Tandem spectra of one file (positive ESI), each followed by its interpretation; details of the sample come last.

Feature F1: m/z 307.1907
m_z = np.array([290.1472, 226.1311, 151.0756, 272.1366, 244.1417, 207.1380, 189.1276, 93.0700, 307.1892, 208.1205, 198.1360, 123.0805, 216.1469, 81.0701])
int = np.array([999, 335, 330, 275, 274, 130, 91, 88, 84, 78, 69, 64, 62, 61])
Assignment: Ion formula C18H27O4+; adduct and structure open. A better scan would help confirm this. Much of the strong signal is not assigned to this ion. tR 438 s.

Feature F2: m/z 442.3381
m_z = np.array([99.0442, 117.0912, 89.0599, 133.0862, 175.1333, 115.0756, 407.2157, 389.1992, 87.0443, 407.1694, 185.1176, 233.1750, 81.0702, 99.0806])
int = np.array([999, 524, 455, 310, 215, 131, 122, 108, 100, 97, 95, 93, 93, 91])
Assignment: [M+NH4]+ of C21H44O8; a weak lead is PPG (7), CC(O)COC(C)COC(C)COC(C)COC(C)COC(C)COC(C)CO or something close to it. tR 438 s.
Annotated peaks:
  81.0702 = C6H9+
  87.0443 = C4H7O2+
  89.0599 = C4H9O2+
  99.0442 = C5H7O2+
  99.0806 = C6H11O+
  115.0756 = C6H11O2+
  117.0912 = C6H13O2+
  133.0862 = C6H13O3+
  175.1333 = C9H19O3+
  185.1176 = C10H17O3+
  233.1750 = C12H25O4+

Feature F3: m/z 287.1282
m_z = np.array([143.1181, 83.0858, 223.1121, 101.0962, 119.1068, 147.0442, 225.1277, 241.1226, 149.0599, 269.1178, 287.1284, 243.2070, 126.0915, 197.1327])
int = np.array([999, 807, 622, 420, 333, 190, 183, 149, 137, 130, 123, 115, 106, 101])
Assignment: Ion formula C17H19O4+; adduct and structure open. tR 442 s.
Annotated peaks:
  83.0858 = C6H11+
  101.0962 = C6H13O+
  147.0442 = C9H7O2+
  149.0599 = C9H9O2+
  197.1327 = C15H17+
  223.1121 = C16H15O+
  225.1277 = C16H17O+
  241.1226 = C16H17O2+
  269.1178 = C17H17O3+
  287.1284 = C17H19O4+ (precursor)

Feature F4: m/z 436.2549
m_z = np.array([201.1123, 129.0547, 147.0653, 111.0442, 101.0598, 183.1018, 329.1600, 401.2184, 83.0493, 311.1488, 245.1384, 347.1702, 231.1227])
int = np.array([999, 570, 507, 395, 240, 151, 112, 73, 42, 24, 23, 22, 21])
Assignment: Tentatively (AA-BD)2 linear, O=C(O)CCCCC(=O)OCCCCOC(=O)CCCCC(=O)OCCCCO (C20H34O9, [M+NH4]+). Likely class: Hydroxy acids and derivatives. tR 447 s.
Annotated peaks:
  83.0493 = C5H7O+
  101.0598 = C5H9O2+
  111.0442 = C6H7O2+
  129.0547 = C6H9O3+
  147.0653 = C6H11O4+
  183.1018 = C10H15O3+
  201.1123 = C10H17O4+
  401.2184 = C20H33O8+
Ranked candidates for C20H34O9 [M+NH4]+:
  (AA-BD)2 linear, O=C(O)CCCCC(=O)OCCCCOC(=O)CCCCC(=O)OCCCCO: 63%
  none of these: 37%

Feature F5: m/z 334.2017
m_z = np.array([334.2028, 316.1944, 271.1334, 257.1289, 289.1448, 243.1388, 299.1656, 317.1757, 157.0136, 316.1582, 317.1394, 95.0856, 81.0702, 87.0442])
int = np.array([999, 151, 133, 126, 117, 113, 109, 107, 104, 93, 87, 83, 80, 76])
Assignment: Ion formula C19H28NO4+; adduct and structure open. tR 448 s.
Annotated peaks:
  81.0702 = C6H9+
  87.0442 = C4H7O2+
  95.0856 = C7H11+
  243.1388 = C16H19O2+
  271.1334 = C17H19O3+
  289.1448 = C17H21O4+
  317.1757 = C19H25O4+
  334.2028 = C19H28NO4+ (precursor)

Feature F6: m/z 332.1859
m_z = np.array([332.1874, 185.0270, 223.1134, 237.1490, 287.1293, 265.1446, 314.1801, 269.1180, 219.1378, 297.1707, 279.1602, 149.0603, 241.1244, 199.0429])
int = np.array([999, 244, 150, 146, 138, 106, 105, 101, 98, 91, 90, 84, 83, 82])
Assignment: Ion formula probably C19H26NO4+. tR 449 s.
Annotated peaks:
  149.0603 = C9H9O2+
  219.1378 = C14H19O2+
  237.1490 = C14H21O3+
  265.1446 = C15H21O4+
  269.1180 = C17H17O3+
  279.1602 = C16H23O4+
  332.1874 = C19H26NO4+ (precursor)

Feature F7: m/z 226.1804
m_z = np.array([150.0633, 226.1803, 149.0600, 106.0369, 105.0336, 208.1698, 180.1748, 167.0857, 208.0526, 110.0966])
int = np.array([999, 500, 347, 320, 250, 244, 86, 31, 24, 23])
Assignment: Ion formula C13H24NO2+; adduct and structure open. A better scan would help confirm this. Much of the strong signal is not assigned to this ion. tR 453 s.

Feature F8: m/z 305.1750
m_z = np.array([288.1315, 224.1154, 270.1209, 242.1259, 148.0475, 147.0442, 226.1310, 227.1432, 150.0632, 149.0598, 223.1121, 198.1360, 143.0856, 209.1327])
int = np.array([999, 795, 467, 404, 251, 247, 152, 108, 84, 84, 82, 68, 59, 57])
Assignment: Ion formula C18H25O4+; adduct and structure open. A better scan would help confirm this. Much of the strong signal is not assigned to this ion. tR 453 s.

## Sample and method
Source given for the study: environmental samples
Mass spectrometer: Q Exactive
Study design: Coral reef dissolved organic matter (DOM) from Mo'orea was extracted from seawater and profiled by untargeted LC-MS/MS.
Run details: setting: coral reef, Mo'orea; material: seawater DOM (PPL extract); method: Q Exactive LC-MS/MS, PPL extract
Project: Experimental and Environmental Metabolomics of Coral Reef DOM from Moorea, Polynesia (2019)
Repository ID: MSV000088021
